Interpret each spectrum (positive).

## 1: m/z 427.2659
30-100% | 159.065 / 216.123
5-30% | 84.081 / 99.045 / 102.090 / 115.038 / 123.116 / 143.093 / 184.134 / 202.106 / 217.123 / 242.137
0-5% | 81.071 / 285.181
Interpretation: Formula candidates: C18H39N2O9+ (score 0.11, explains 75%). Small ions: 123.116 C9H15+, 115.038 C5H7O3+, 84.081 C5H10N+. tR 3.4 min.

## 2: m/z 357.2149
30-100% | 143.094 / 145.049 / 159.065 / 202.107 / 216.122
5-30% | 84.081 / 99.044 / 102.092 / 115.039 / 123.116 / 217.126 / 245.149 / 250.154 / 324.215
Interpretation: Likely magnesium adduct ion: MgC17H34N2O2Cl+. (p = 0.51). tR 3.4 min.

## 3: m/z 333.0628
30-100% | 333.062 [precursor]
5-30% | 108.044 [C6H6NO+] / 123.115 / 156.010 / 156.077 [C6H10N3O2+] / 159.068 [C10H9NO+•] / 202.108 / 230.044 / 255.114 / 311.079 / 331.215
0-5% | 170.055
Interpretation: Likely formula C12H14N4O4S ([M+Na]+, ion C12H14N4NaO4S+). A better scan would help confirm this. (p = 0.89). tR 3.9 min.
Ranked candidates for C12H14N4O4S [M+Na]+: Sulfadoxine, COc1ncnc(NS(=O)(=O)c2ccc(N)cc2)c1OC: 30%; Sulfadimethoxine, COc1cc(NS(=O)(=O)c2ccc(N)cc2)nc(OC)n1: 7%; other: 63%

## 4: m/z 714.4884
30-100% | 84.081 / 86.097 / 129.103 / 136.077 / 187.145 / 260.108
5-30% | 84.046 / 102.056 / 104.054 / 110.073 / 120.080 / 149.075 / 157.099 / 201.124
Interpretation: Small ions: 129.103 C6H13N2O+, 120.080 C8H10N+, 84.081 C5H10N+. Often a marker: 120.080 (phenylalanine immonium), 84.081 (lysine or pipecolate immonium); isomers are possible. tR 3.9 min.

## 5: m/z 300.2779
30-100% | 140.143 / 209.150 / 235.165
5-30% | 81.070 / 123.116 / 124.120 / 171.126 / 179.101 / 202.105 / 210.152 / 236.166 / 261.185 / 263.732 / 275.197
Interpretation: Small ions: 81.070 C6H9+. tR 4.0 min.

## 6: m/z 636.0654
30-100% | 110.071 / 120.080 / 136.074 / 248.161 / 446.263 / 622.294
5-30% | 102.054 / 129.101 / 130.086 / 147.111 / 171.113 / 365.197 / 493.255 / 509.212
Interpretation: Small ions: 120.080 C8H10N+, 110.071 C5H8N3+, 102.054 C4H8NO2+. Often a marker: 120.080 (phenylalanine immonium), 110.071 (histidine immonium); isomers are possible. tR 4.0 min.

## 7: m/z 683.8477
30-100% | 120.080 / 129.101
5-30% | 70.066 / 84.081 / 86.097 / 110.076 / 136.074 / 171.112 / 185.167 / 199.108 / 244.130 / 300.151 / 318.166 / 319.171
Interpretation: Small ions: 120.080 C8H10N+, 84.081 C5H10N+. Often a marker: 120.080 (phenylalanine immonium); isomers are possible. tR 4.1 min.

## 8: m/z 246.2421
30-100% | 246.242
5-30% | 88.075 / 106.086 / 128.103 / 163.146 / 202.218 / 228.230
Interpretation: Ion formula C14H32NO2+; adduct and structure open. A better scan would help confirm this. tR 4.5 min.

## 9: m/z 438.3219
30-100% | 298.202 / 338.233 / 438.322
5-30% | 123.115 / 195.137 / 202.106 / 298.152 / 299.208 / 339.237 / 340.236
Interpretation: Formula candidates: C25H44NO5+ (score 0.77, explains 72%). Under C25H44NO5+: peaks explained: 338.233 C19H32NO4+, 298.202 C16H28NO4+, 202.106 C9H16NO4+, 195.137 C12H19O2+. tR 4.6 min.

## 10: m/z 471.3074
30-100% | 102.091 [C5H12NO+] / 123.116 [C9H15+] / 471.304 [precursor]
5-30% | 81.070 [C6H9+] / 84.082 / 103.093 / 128.106
0-5% | 95.086 [C7H11+] / 124.120 / 184.169 [C11H22NO+] / 202.114 / 424.305
Interpretation: Likely formula C24H42N2O7 ([M+H]+, ion C24H43N2O7+). (p = 0.80). tR 4.7 min.

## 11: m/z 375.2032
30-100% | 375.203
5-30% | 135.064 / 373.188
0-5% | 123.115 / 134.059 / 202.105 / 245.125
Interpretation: Tentative composition C22H28N2NaO2+. Another ion of the same compound would help confirm this. tR 4.7 min.

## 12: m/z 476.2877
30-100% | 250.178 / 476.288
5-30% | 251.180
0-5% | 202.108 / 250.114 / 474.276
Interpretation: Formula candidates: C23H42NO9+ (score 0.09, explains 83%). tR 4.9 min.

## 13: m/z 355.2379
30-100% | 124.075 [C7H10NO+] / 159.117 [C12H15+] / 185.132 [C14H17+]
5-30% | 96.081 [C6H10N+] / 98.059 [C5H8NO+] / 112.077 / 129.065 [C5H9N2O2+] / 131.086 [C10H11+] / 156.092 / 157.100 [C12H13+] / 160.121 / 186.135 / 270.185 [C18H24NO+ loss of C4H7NO] / 355.241 [precursor]
Interpretation: Tentative composition C22H31N2O2+. (p = 0.77). tR 5.1 min.

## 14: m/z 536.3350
30-100% | 184.073
5-30% | 104.107 [C5H14NO+] / 185.076 / 518.325 [C26H49NO7P+ loss of H2O] / 519.331
0-5% | 81.070 / 86.096 / 124.999 [C2H6O4P+] / 186.076 / 258.109 / 335.259 / 500.317 / 501.323 / 520.333
Interpretation: Likely formula C26H50NO8P ([M+H]+, ion C26H51NO8P+). Likely class: Glycerophospholipids. (p = 0.81). tR 5.2 min.

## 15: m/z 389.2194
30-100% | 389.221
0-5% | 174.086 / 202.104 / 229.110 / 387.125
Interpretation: Tentative composition C23H30N2NaO2+. A better scan would help confirm this. tR 5.4 min.

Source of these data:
Species: Mus musculus
Mass spectrometer: impact
Preparation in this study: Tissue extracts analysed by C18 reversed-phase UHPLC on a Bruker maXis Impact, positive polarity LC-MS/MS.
Sample: method: C18 RP-UHPLC positive maXis Impact; material: uterus
